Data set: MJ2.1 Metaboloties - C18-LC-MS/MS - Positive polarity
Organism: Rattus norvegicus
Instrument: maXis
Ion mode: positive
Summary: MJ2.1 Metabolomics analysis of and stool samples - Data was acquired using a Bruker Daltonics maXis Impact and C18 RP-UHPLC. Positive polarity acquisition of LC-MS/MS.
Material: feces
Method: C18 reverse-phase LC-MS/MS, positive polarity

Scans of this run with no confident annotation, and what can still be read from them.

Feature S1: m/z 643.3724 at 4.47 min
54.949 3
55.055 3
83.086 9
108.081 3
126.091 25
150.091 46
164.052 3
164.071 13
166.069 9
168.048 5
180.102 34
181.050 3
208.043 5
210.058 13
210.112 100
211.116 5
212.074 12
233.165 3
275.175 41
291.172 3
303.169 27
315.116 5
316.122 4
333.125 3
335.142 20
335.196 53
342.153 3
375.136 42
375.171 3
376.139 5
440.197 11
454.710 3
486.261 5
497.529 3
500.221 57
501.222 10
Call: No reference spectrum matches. No formula scored well. Low-mass fragments fit 150.091 C9H12NO+, 83.086 C6H11+.

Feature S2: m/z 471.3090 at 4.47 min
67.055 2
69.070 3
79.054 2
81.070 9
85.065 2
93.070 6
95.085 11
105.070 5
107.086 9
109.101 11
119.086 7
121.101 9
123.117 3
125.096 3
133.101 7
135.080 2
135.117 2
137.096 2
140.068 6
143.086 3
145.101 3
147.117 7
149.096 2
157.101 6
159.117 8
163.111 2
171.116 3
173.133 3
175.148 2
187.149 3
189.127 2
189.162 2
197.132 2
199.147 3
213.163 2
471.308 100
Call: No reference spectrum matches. No formula scored well. Low-mass fragments fit 173.133 C13H17+, 171.116 C13H15+, 159.117 C12H15+, 157.101 C12H13+, 147.117 C11H15+, 145.101 C11H13+, 143.086 C11H11+, 137.096 C9H13O+, 135.117 C10H15+, 133.101 C10H13+, 123.117 C9H15+, 121.101 C9H13+, 119.086 C9H11+, 109.101 C8H13+, 107.086 C8H11+, 105.070 C8H9+, 95.085 C7H11+, 93.070 C7H9+, 81.070 C6H9+, 79.054 C6H7+, 69.070 C5H9+, 67.055 C5H7+.

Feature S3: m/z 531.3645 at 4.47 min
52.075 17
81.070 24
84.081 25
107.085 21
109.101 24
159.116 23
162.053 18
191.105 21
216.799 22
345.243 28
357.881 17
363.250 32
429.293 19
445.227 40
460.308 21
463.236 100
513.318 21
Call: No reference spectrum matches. No formula scored well. Low-mass fragments fit 159.116 C12H15+, 109.101 C8H13+, 107.085 C8H11+, 84.081 C5H10N+, 81.070 C6H9+. Often a marker: 84.081 (lysine or pipecolate immonium); isomers are possible.

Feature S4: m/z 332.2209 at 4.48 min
60.045 48 C2H6NO+
67.055 34 C5H7+
69.070 15 C5H9+
79.054 13 C6H7+
81.070 75 C6H9+
83.086 14 C6H11+
95.085 100 C7H11+
105.070 13 C8H9+
107.085 56 C8H11+
109.101 63 C8H13+
121.101 46 C9H13+
123.117 50 C9H15+
133.100 29 C10H13+
135.117 18 C10H15+
143.085 13 C11H11+
145.101 14 C11H13+
147.117 37 C11H15+
149.060 51 C9H9O2+
149.096 13 C10H13O+
149.132 16 C11H17+
159.117 13 C12H15+
161.133 19 C12H17+
173.132 19 C13H17+
185.132 17 C14H17+
209.132 40
211.148 13 C16H19+
243.176 13
251.180 57 C19H23+
269.190 60 C19H25O+
279.232 79
285.184 33 C19H25O2+
287.201 30 C19H27O2+
296.258 14
297.185 54 C20H25O2+
314.268 59
315.194 17 C20H27O3+
Call: Ion formula probably C20H30NO3+.

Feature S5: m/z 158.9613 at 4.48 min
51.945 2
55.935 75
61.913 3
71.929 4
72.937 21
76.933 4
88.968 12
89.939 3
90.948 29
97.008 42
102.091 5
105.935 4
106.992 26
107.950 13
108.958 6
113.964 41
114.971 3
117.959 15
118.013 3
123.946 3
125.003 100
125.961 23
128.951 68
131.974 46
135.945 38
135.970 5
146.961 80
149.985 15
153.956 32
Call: Likely inorganic or metal-containing ion.

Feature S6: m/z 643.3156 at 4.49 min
55.055 6 C4H7+
83.086 13 C6H11+
108.081 5 C7H10N+
126.091 24 C7H12NO+
150.091 56 C9H12NO+
164.053 11 C9H10NS+
164.071 12 C9H10NO2+
166.069 15 C9H12NS+
168.048 10 C8H10NOS+
180.102 9 C10H14NO2+
182.064 5 C9H12NOS+
208.042 9 C10H10NO2S+
210.058 19 C10H12NO2S+
210.113 5 C11H16NO3+
212.074 10 C10H14NO2S+
233.165 9 C14H21N2O+
273.160 4
275.175 67 C16H23N2O2+
276.178 4
291.172 4
293.186 7 C16H25N2O3+
303.170 18 C17H23N2O3+
307.146 5
315.116 10
316.123 9
333.125 6 C17H21N2O3S+
335.142 31
342.156 5
357.126 6 C19H21N2O3S+
375.137 55 C19H23N2O4S+
376.140 6
440.201 12 C24H30N3O3S+
500.221 100 C26H34N3O5S+
501.225 13
625.305 5 C33H45N4O6S+
643.315 25 C33H47N4O7S+ (precursor)
Call: Likely formula C33H46N4O7S ([M+H]+, ion C33H47N4O7S+).

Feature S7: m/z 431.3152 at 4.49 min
67.054 8 C5H7+
69.070 25 C5H9+
81.070 56 C6H9+
83.085 10 C6H11+
93.070 27 C7H9+
95.085 50 C7H11+
101.060 9 C5H9O2+
105.070 23 C8H9+
107.085 39 C8H11+
109.101 51 C8H13+
113.096 9 C7H13O+
119.085 42 C9H11+
121.101 26 C9H13+
123.117 11 C9H15+
131.086 17 C10H11+
133.101 31 C10H13+
135.117 26 C10H15+
145.101 26 C11H13+
147.117 36 C11H15+
157.101 25 C12H13+
159.117 33 C12H15+
161.132 25 C12H17+
173.133 8 C13H17+
185.132 19 C14H17+
187.148 21 C14H19+
199.148 22 C15H19+
201.164 9 C15H21+
211.148 10 C16H19+
213.164 8 C16H21+
313.216 8 C21H29O2+
355.264 18 C24H35O2+
385.311 44 C26H41O2+
395.252 10
395.295 30 C27H39O2+
412.293 22
413.309 100
Call: Ion formula C27H43O4+; adduct and structure open.

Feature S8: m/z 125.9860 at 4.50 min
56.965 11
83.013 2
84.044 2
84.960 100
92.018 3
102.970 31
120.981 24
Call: Likely calcium adduct ion: CaC3H4NO2+.

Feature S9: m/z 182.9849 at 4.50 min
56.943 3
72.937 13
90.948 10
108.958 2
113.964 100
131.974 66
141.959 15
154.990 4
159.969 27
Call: Likely inorganic or metal-containing ion.

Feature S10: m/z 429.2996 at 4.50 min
69.070 18 C5H9+
81.070 38 C6H9+
93.070 15 C7H9+
95.085 42 C7H11+
105.070 18 C8H9+
107.086 22 C8H11+
109.101 27 C8H13+
119.085 19 C9H11+
121.101 19 C9H13+
131.086 16 C10H11+
133.101 21 C10H13+
135.117 21 C10H15+
143.085 15 C11H11+
145.101 26 C11H13+
147.116 21 C11H15+
157.101 17 C12H13+
159.116 35 C12H15+
161.133 14 C12H17+
169.101 17 C13H13+
171.117 15 C13H15+
173.133 15 C13H17+
185.133 14 C14H17+
187.148 11 C14H19+
197.132 16 C15H17+
211.148 17 C16H19+
213.163 8 C16H21+
253.195 21 C19H25+
271.206 13 C19H27O+
331.226 14 C21H31O3+
355.264 26 C24H35O2+
365.284 8 C26H37O+
393.278 25 C27H37O2+
411.248 25
411.292 100
412.293 23
429.303 67 C27H41O4+ (precursor)
Call: Ion formula C27H41O4+; adduct and structure open.

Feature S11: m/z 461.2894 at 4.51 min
69.070 19 C5H9+
81.070 23 C6H9+
93.070 18 C7H9+
95.085 37 C7H11+
97.101 13 C7H13+
107.085 25 C8H11+
109.101 27 C8H13+
119.086 20 C9H11+
121.101 19 C9H13+
123.117 14 C9H15+
131.085 13 C10H11+
133.101 12 C10H13+
135.117 13 C10H15+
145.101 18 C11H13+
147.117 15 C11H15+
153.055 7 C8H9O3+
157.101 15 C12H13+
159.116 31 C12H15+
161.096 16 C11H13O+
161.133 15 C12H17+
173.095 7 C12H13O+
173.132 15 C13H17+
175.112 7 C12H15O+
185.133 7 C14H17+
197.133 7 C15H17+
199.148 8 C15H19+
213.164 13 C16H21+
253.194 25 C19H25+
397.273 15 C26H37O3+
407.255 17
407.295 21
425.267 33 C27H37O4+
425.308 28
443.267 38
443.321 25
461.289 100 C27H41O6+ (precursor)
Call: Ion formula probably C27H41O6+.
Candidates for C27H40O6 [M+H]+, with the chance of each: petrosaspongiolide m, CC(=O)OC1OC(C2=CC(=O)OC2O)CC2C1CCC1C2(C)CCC2C(C)(C)CCCC21C, p=15%; CC(=O)OC1CC2C(CCC3C2(C)CCC2C(C)(C)CCCC23C)C2OC3OC(=O)CC13O2, p=6%; CC(=O)OC(CC1C2(CCC3C4(C)CCCC(C)(C)C4CCC13C)CO2)C1=CC(=O)OC1O, p=5%; none of these, p=74%

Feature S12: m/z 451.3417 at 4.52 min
67.055 20 C5H7+
69.070 12 C5H9+
81.070 52 C6H9+
85.065 55 C5H9O+
93.070 34 C7H9+
95.085 50 C7H11+
99.080 19 C6H11O+
107.085 32 C8H11+
109.101 63 C8H13+
119.085 22 C9H11+
121.101 26 C9H13+
131.085 12 C10H11+
133.101 25 C10H13+
135.117 26 C10H15+
145.101 24 C11H13+
147.117 32 C11H15+
159.117 42 C12H15+
161.132 25 C12H17+
171.116 21 C13H15+
173.132 23 C13H17+
185.132 22 C14H17+
197.133 28 C15H17+
199.148 21 C15H19+
211.147 11
251.178 49
253.195 24
269.189 25
271.205 25
287.200 11
355.264 42 C24H35O2+
356.266 22
361.288 18 C27H37+
379.300 97 C27H39O+
397.309 100 C27H41O2+
398.314 19
415.323 80
Call: Likely formula C27H46O5 ([M+H]+, ion C27H47O5+).

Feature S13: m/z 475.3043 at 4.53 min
69.070 4 C5H9+
81.070 16 C6H9+
93.070 10 C7H9+
95.085 12 C7H11+
105.070 4 C8H9+
107.085 15 C8H11+
109.065 4 C7H9O+
109.101 19 C8H13+
119.085 9 C9H11+
121.101 9 C9H13+
123.116 4 C9H15+
131.085 4 C10H11+
133.101 5 C10H13+
135.117 10 C10H15+
139.112 3 C9H15O+
145.101 11 C11H13+
147.117 8 C11H15+
149.096 9 C10H13O+
151.111 4 C10H15O+
157.101 5 C12H13+
159.117 11 C12H15+
161.134 4
171.117 4 C13H15+
173.133 4 C13H17+
175.111 4 C12H15O+
197.133 4 C15H17+
211.149 4 C16H19+
253.194 5 C19H25+
331.190 4 C20H27O4+
421.270 5
433.283 3
439.280 4
439.328 3
457.290 13
457.341 7
475.306 100 C28H43O6+ (precursor)
Call: Ion formula probably C28H43O6+. This scan alone may not settle the call.

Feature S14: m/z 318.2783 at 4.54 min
58.066 11 C3H8N+
74.942 2
77.973 2
81.070 8 C6H9+
91.054 41 C7H7+
95.085 4 C7H11+
100.896 2
105.070 4 C8H9+
107.085 4 C8H11+
109.101 4 C8H13+
119.086 2 C9H11+
121.101 4 C9H13+
123.117 2 C9H15+
131.086 3 C10H11+
133.101 4 C10H13+
145.101 5 C11H13+
147.116 7 C11H15+
157.100 3 C12H13+
159.117 4 C12H15+
161.132 3 C12H17+
171.116 3 C13H15+
173.132 3 C13H17+
175.112 2 C12H15O+
197.131 2
198.136 3
226.216 25 C14H28NO+
253.195 3
273.221 3 C19H29O+
301.215 5
318.278 100 C21H36NO+ (precursor)
Call: Likely formula C21H36NO ([M]+, ion C21H36NO+). This scan alone may not settle the call.
Candidates for C21H36NO [M]+, with the chance of each: CC(=O)CCCCCCCCCC[N+](C)(C)Cc1ccccc1 (in silico), p=14%; none of these, p=86%

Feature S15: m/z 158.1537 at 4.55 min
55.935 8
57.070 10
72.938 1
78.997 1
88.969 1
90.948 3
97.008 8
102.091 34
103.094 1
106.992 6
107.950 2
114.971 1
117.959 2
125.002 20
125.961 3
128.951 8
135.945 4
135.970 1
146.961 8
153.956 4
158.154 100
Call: Likely formula C9H19NO ([M+H]+, ion C9H20NO+).

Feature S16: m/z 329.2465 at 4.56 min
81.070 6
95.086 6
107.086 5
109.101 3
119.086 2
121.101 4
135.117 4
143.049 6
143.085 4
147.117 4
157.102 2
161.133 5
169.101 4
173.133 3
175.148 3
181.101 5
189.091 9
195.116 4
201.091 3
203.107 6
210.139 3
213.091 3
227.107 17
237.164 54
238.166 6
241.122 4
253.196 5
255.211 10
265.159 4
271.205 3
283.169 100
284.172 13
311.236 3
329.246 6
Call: Ion formula C22H33O2+; adduct and structure open. This ion alone may not settle the call. Some main peaks are unassigned, so the spectrum may be mixed.
